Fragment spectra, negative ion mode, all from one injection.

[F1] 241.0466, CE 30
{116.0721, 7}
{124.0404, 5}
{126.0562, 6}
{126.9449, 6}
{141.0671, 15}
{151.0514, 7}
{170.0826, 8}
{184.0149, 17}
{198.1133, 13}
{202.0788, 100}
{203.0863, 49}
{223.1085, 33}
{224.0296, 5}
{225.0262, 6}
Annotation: Low-mass fragments fit 126.0562 C6H8NO2-, 124.0404 C6H6NO2-. No formula scored well. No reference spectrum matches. The spectrum may be mixed. tR 9.5 min.

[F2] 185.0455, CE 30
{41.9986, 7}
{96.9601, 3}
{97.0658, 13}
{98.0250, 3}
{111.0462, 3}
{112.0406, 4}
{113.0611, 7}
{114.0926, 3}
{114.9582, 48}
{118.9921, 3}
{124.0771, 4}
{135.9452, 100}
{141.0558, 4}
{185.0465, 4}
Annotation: Ion formula probably C8H9O5-. Much of the strong signal is not assigned to this ion. The spectrum may be mixed. tR 9.5 min.

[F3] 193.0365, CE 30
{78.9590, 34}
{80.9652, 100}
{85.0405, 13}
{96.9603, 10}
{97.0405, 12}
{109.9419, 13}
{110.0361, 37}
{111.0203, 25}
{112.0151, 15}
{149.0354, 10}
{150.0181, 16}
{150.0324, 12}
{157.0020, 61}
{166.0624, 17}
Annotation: Low-mass fragments fit 111.0203 C4H3N2O2-, 110.0361 C4H4N3O-, 97.0405 C4H5N2O-, 85.0405 C3H5N2O-. No formula scored well. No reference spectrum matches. The spectrum may be mixed. tR 9.5 min.

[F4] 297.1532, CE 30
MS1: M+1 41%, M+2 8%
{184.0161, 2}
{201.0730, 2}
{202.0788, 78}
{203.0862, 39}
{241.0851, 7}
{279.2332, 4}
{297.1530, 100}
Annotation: Ion formula probably C16H25O3S-. A better scan would help confirm this. tR 9.6 min.

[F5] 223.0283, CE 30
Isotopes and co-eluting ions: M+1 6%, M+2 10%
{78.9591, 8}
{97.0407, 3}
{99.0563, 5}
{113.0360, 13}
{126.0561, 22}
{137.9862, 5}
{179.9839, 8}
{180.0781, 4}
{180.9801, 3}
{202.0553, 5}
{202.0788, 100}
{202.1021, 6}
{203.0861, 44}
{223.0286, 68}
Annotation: No formula scored well. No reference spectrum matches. tR 9.7 min.

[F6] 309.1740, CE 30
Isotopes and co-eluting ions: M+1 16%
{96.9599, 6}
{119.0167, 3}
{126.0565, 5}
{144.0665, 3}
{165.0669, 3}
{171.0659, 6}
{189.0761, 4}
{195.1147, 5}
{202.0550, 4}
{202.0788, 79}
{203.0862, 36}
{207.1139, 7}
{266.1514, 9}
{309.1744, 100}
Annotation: No formula scored well. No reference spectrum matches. tR 9.7 min.

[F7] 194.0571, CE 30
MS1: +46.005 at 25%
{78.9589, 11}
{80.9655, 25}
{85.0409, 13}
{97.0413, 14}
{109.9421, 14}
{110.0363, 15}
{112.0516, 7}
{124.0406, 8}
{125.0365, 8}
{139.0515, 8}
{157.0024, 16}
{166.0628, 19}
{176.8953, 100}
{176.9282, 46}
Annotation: Mass differences fit CO to 166.0628. Low-mass fragments fit 139.0515 C6H7N2O2-, 124.0406 C6H6NO2-, 112.0516 C4H6N3O-, 110.0363 C4H4N3O-, 85.0409 C3H5N2O-. No formula scored well. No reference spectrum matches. tR 9.8 min.

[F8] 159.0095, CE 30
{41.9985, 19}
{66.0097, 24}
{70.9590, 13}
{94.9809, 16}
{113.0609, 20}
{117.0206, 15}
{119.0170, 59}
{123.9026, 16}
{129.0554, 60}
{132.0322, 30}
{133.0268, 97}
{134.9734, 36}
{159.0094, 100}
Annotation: No formula scored well. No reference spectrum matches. The spectrum may be mixed. tR 9.8 min.

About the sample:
Mass spectrometer: Thermo Orbitrap Exploris 120
Run type: pooled QC
Sample metadata: chromatography: HILIC; ACQUITY UPLC BEH Amide (150 x 2.1 mm, 1.7 μm); material: Tumor cells
Project: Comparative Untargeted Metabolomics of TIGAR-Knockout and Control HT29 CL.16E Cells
